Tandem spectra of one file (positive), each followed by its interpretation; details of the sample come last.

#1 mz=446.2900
69.0700 <100> [C5H9+] 427.3208 <83> 161.1325 <71> [C12H17+] 428.3257 <43> 83.0855 <31> [C6H11+] 409.3102 <27> 105.0699 <23> [C8H9+] 243.1744 <21> [C17H23O+] 57.0702 <19> [C4H9+] 125.1325 <17> [C9H17+] 119.0855 <17> [C9H11+] 261.1849 <16> [C17H25O2+] 81.0336 <16> [C5H5O+] 410.3145 <15> 189.1272 <13> [C13H17O+] 95.0855 <13> [C7H11+] 283.1693 <11> [C19H23O2+] 81.0699 <11> [C6H9+] 107.0856 <11> [C8H11+] 189.0912 <11> [C12H13O2+] 385.3098 <11> 91.0541 <11> [C7H7+] 285.1851 <10> [C19H25O2+] 133.1011 <10> [C10H13+] 149.1327 <10> [C11H17+] 186.1125 <10> [C9H16NO3+] 214.1073 <10> [C10H16NO4+] 145.1011 <10> [C11H13+] 147.1168 <9> [C11H15+] 187.1120 <9> [C13H15O+] 215.1795 <9> [C16H23+] 381.3159 <8> 109.1012 <8> [C8H13+] 121.1011 <7> [C9H13+] 93.0698 <7> [C7H9+] 159.1168 <7> [C12H15+]
-> Ion C26H40NO5+, likely [M+H]+ of C26H39NO5; structure open. (p = 0.80). Eluted at 7.7 min.

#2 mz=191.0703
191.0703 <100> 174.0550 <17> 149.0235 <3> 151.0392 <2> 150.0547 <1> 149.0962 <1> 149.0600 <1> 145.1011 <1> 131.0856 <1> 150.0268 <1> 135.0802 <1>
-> Probably not a sample metabolite as such: calcium adduct ion, CaC5H15N2O3+. (p = 0.74). Eluted at 7.7 min.

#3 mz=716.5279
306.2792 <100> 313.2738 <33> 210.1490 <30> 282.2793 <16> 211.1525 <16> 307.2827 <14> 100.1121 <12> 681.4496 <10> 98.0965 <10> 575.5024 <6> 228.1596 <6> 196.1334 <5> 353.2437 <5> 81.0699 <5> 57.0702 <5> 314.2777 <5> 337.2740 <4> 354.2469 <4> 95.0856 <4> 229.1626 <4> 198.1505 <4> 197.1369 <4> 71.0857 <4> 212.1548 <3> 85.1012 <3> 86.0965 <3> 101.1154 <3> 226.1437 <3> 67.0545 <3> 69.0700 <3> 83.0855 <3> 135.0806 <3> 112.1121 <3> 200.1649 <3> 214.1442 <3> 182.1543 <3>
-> By mass alone: 100.1121 C6H14N+, 98.0965 C6H12N+. Eluted at 7.7 min.

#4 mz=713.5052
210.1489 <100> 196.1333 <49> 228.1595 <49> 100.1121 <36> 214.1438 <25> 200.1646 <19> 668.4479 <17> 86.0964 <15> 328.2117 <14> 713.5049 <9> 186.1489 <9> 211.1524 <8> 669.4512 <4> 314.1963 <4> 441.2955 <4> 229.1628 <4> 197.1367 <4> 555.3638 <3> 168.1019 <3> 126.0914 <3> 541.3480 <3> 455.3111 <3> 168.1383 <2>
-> Mass differences fit C2H7N to 668.4479. By mass alone: 100.1121 C6H14N+, 86.0964 C5H12N+. Candidate ion formulas, none certain: C37H69N4O9+, score 0.26. Eluted at 7.7 min.

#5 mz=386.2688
386.2688 <100> [C24H36NO3+ precursor] 214.1075 <90> 368.2584 <58> [C24H34NO2+ (loss of H2O)] 170.1177 <45> [C9H16NO2+] 173.1326 <25> [C13H17+] 196.1334 <24> [C11H18NO2+] 191.1796 <17> [C14H23+] 175.1484 <10> [C13H19+] 369.2616 <10> 196.0967 <8> [C10H14NO3+] 199.1483 <8> [C15H19+] 95.0856 <8> [C7H11+] 182.1177 <7> [C10H16NO2+] 189.1640 <6> [C14H21+] 358.2741 <5> [C23H36NO2+ (loss of CO)] 215.1109 <5> 119.0856 <5> [C9H11+] 311.1881 <4> 135.1169 <4> [C10H15+] 217.1590 <4> [C15H21O+] 147.0654 <4> 171.1206 <4> 147.1169 <4> 121.1013 <3> 145.1013 <3> 69.0700 <3> 107.0855 <3> 187.1484 <3> 81.0699 <3> 109.1012 <3> 129.0546 <3> 174.1361 <3> 210.1494 <3> 197.1364 <2> 212.1287 <2> 149.1329 <2>
-> Ion C24H36NO3+, likely [M+H]+ of C24H35NO3; structure open. (p = 0.92). Eluted at 7.8 min.

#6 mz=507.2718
507.2716 <100> [C29H40NaO6+ precursor] 81.0700 <8> [C6H9+] 67.0544 <5> [C5H7+] 57.0702 <5> [C4H9+] 95.0856 <5> [C7H11+] 93.0700 <5> [C7H9+] 71.0857 <4> [C5H11+] 467.3124 <4> 149.1324 <4> [C11H17+] 83.0856 <3> [C6H11+] 109.1012 <3> [C8H13+] 107.0857 <3> [C8H11+] 85.1012 <2> [C6H13+] 69.0701 <2> [C5H9+] 121.1012 <2> [C9H13+] 79.0543 <2> [C6H7+] 195.1381 <2> [C12H19O2+] 159.1169 <2> [C12H15+] 97.1015 <1> [C7H13+] 465.2947 <1> 123.1169 <1> [C9H15+] 55.0546 <1> [C4H7+] 239.2361 <1> 91.0543 <1> [C7H7+] 359.1824 <1> [C19H28NaO5+] 306.2790 <1> 97.0649 <1> [C6H9O+] 133.1015 <1> [C10H13+] 135.1169 <1> [C10H15+] 177.1274 <1> [C12H17O+] 199.1330 <1> [C11H19O3+]
-> Best ion formula, uncertain: C29H40NaO6+. Another ion of the same compound would help confirm this. (p = 0.87). Eluted at 7.8 min.

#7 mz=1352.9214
210.1486 <100> [C12H20NO2+] 668.4467 <59> 228.1591 <45> [C12H22NO3+] 196.1331 <41> [C11H18NO2+] 100.1119 <25> [C6H14N+] 214.1433 <23> [C11H20NO3+] 200.1643 <16> [C11H22NO2+] 328.2112 <13> [C17H30NO5+] 669.4498 <11> 541.3480 <10> 314.1957 <8> [C16H28NO5+] 186.1487 <7> [C10H20NO2+] 211.1519 <6> 441.2949 <6> 555.3629 <4> 229.1624 <3> 455.3107 <2> 197.1365 <2>
-> Tentatively CCC(C)C1C(=O)OC(C(C)C)C(=O)N(C)C(CC(C)C)C(=O)OC(C(C)C)C(=O)N(C)C(C(C)C)C(=O)OC(C(C)C)C(=O)N1C or a related isomer (C35H61N3O9, [2M+NH4]+). Likely class: Peptidomimetics. Another ion of the same compound would help confirm this. (p = 0.52). Eluted at 7.8 min.

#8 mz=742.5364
306.2792 <100> [C20H36NO+] 308.2948 <50> [C20H38NO+] 74.0965 <50> [C4H12N+] 210.1490 <37> [C12H20NO2+] 339.2893 <32> [C21H39O3+] 307.2826 <29> 337.2739 <17> [C21H37O3+] 228.1597 <17> [C12H22NO3+] 196.1334 <16> [C11H18NO2+] 100.1121 <11> [C6H14N+] 135.0806 <11> [C9H11O+] 81.0700 <9> [C6H9+] 214.1439 <8> [C11H20NO3+] 95.0856 <8> [C7H11+] 668.4477 <7> 69.0701 <7> [C5H9+] 338.2772 <7> 67.0544 <6> [C5H7+] 200.1649 <6> [C11H22NO2+] 601.5196 <6> [C39H69O4+] 86.0965 <5> [C5H12N+] 211.1526 <5> 83.0856 <5> [C6H11+] 309.2985 <5> 669.4504 <5> [C37H66O8P+ (loss of C4H11N)] 109.1013 <4> [C8H13+] 328.2115 <4> [C17H30NO5+] 340.2921 <4> 287.2007 <4> 121.1013 <4> 173.0962 <3> 97.1011 <3> 93.0699 <3> 314.1963 <3> 186.1490 <3> 133.0648 <3>
-> Best ion formula, uncertain: C41H77NO8P+. (p = 0.51). Eluted at 7.8 min.
Candidates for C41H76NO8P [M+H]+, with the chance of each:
LNAPE 18:1/N-18:2, CCCCCC=CCC=CCCCCCCCC(=O)NCCOP(=O)(O)OCC(O)COC(=O)CCCCCCCC=CCCCCCCCC (19%)
not listed (81%)

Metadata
Source: Alternaria
Instrument: Q Exactive
Study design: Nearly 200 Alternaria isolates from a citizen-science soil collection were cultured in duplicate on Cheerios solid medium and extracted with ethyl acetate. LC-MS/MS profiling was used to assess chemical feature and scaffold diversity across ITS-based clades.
Extract: ethyl acetate
Time: 3 weeks
Material: fungal culture extract
Method: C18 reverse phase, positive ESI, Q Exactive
Dataset: Chemical and Genetic Fungal Diversity
Tags: LCMS, ALTERNARIA
Repository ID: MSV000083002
